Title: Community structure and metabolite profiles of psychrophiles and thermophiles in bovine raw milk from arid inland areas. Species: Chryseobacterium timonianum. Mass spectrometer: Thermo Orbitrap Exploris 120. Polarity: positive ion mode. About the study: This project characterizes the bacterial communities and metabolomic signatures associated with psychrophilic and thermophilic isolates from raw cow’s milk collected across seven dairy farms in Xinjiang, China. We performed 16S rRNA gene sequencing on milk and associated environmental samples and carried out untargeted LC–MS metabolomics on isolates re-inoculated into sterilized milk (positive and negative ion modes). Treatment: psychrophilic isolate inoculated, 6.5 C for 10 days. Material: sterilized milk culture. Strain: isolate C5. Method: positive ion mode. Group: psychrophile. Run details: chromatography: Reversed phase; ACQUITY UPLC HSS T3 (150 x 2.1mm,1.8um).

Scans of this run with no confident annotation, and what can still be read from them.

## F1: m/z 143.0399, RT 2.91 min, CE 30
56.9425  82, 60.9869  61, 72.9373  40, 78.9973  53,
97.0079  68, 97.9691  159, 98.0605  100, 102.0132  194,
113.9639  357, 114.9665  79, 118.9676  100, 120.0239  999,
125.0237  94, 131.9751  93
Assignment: By mass alone: 98.0605 C5H8NO+. The spectrum may be mixed.

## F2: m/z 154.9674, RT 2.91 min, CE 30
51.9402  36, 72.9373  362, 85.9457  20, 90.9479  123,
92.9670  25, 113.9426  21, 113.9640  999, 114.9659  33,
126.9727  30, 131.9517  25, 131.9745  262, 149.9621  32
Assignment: Likely inorganic or metal-containing ion. The spectrum may be mixed.

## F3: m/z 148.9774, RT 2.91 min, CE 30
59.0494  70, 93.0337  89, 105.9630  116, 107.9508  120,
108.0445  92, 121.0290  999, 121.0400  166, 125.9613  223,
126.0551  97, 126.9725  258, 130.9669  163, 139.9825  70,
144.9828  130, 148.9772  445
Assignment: Probably not a sample metabolite as such: iron adduct ion, FeC3H6N2Na+. This scan alone may not settle the call.

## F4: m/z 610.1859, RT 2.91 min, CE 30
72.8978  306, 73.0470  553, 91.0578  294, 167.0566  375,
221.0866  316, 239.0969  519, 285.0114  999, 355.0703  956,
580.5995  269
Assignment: Likely siloxane background ion.

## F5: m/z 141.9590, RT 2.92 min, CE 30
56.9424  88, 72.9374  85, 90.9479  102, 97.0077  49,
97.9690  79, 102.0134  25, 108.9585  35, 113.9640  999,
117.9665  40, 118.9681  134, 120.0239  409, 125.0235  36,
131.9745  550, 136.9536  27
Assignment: Likely inorganic or metal-containing ion.

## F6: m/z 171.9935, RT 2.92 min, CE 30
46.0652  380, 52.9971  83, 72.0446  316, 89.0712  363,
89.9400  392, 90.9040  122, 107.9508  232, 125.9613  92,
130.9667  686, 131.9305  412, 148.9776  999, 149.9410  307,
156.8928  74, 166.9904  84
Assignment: Likely inorganic or metal-containing ion.

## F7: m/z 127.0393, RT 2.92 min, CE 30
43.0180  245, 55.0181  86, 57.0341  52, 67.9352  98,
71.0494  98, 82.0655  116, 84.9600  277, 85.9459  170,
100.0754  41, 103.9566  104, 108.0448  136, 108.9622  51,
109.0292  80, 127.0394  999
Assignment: Losses from the precursor: H2O to 109.0292. Fragments: 71.0494 C4H7O+, 55.0181 C3H3O+, 43.0180 C2H3O+. Composition C6H7O3+; not identified further.

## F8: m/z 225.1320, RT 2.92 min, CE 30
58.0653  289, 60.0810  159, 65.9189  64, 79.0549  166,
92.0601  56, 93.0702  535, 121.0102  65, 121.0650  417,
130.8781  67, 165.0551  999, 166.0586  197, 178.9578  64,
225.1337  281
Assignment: Composition C12H18NO3+; not identified further. The selected precursor is its M+1 isotope peak.

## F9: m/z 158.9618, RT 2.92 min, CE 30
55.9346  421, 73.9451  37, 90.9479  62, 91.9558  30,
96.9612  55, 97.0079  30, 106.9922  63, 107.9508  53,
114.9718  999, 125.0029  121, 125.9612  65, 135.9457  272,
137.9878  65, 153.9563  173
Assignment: Likely inorganic or metal-containing ion.

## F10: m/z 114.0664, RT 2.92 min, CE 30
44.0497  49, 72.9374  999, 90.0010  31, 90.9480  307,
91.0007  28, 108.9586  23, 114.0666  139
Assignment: Best ion formula, uncertain: C4H8N3O+. Much of the strong signal is not assigned to this ion. The spectrum may be mixed.

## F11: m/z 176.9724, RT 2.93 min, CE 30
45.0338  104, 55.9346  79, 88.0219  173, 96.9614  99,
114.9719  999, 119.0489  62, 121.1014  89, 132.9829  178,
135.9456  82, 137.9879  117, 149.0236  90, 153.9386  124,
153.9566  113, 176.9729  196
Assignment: Likely inorganic or metal-containing ion.

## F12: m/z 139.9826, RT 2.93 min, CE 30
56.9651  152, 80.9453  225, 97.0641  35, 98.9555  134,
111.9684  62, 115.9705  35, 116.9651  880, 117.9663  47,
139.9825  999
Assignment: Likely inorganic or metal-containing ion.

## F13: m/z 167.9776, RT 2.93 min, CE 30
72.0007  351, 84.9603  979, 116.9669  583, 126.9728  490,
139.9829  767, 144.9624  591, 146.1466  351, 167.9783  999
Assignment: Likely inorganic or metal-containing ion.

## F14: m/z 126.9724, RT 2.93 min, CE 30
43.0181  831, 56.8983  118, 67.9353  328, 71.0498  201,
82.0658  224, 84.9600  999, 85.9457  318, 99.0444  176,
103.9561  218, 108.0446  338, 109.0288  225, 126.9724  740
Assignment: Likely inorganic or metal-containing ion. The spectrum may be mixed.

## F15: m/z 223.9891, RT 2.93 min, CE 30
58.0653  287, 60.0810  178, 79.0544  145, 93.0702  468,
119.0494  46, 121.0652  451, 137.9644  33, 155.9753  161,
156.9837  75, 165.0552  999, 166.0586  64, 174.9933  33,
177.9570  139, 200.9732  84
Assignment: No confident match or formula. The spectrum may be mixed.

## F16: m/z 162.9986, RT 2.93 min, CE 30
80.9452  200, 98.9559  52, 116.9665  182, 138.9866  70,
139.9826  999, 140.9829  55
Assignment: Likely inorganic or metal-containing ion.

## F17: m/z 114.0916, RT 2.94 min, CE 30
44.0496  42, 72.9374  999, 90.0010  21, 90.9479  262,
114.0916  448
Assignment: Best ion formula, uncertain: C6H12NO+. Much of the strong signal is not assigned to this ion. The spectrum may be mixed.

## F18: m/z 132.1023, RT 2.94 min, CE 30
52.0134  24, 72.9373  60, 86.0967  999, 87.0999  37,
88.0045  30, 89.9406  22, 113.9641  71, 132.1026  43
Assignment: Losses from the precursor: CH2O2 to 86.0967. [M+H]+ of C6H13NO2; a weak lead is Isoleucine, CCC(C)C(N)C(=O)O or something close to it. Class: Carboxylic acids and derivatives. The spectrum may be mixed.
Candidates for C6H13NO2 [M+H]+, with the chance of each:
- Isoleucine, CCC(C)C(N)C(=O)O 0.60
- Leucine, CC(C)CC(N)C(=O)O 0.06
- none of these 0.34

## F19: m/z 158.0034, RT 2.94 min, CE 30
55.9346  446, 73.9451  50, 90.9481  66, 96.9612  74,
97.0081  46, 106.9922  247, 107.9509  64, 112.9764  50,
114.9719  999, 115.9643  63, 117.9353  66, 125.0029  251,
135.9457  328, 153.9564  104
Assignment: Likely inorganic or metal-containing ion.

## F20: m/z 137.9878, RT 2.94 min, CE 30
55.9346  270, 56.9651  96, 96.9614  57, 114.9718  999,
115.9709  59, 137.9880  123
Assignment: Likely inorganic or metal-containing ion.

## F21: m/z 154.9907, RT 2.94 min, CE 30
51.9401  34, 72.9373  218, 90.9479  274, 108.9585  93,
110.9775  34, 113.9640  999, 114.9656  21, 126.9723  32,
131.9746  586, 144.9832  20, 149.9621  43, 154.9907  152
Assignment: Likely inorganic or metal-containing ion.

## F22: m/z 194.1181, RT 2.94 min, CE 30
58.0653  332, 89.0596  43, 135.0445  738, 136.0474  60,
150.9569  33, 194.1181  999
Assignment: Losses from the precursor: C3H9N to 135.0445. Fragment formulas: 135.0445 C8H7O2+, 58.0653 C3H8N+. Likely formula C11H15NO2 ([M+H]+, ion C11H16NO2+).
Candidates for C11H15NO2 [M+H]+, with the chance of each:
- 1,3-Benzodioxolylbutanamine, CCC(N)Cc1ccc2c(c1)OCO2 0.28
- none of these 0.72

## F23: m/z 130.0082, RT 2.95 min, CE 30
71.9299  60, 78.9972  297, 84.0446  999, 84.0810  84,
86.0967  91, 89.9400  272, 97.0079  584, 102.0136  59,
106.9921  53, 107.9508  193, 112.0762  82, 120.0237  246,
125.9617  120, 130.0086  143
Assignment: Probably not a sample metabolite as such: aluminium adduct ion, AlC3H5NO3+. The spectrum may be mixed.

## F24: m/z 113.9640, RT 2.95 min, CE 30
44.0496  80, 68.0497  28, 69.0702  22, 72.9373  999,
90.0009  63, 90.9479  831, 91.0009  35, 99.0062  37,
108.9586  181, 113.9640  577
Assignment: Probably not a sample metabolite as such: iron adduct ion, FeC2H4NO+.

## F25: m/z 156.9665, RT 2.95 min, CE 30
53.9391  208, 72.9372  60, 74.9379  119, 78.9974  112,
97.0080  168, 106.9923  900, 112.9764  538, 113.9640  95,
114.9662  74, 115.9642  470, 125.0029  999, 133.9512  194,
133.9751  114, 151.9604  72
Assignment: Likely inorganic or metal-containing ion.

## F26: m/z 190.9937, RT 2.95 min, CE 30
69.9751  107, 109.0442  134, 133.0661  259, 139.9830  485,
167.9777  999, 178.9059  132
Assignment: Likely inorganic or metal-containing ion.

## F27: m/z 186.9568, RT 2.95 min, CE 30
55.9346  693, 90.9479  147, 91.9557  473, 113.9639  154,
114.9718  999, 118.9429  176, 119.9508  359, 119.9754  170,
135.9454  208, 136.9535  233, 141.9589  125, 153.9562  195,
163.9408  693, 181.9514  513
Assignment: Likely inorganic or metal-containing ion.

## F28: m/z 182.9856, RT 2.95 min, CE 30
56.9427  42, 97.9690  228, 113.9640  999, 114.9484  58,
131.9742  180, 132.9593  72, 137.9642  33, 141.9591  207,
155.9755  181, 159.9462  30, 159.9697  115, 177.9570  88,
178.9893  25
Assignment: Likely inorganic or metal-containing ion.

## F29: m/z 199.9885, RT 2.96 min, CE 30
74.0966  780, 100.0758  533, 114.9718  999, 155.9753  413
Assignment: Likely inorganic or metal-containing ion. This scan alone may not settle the call.
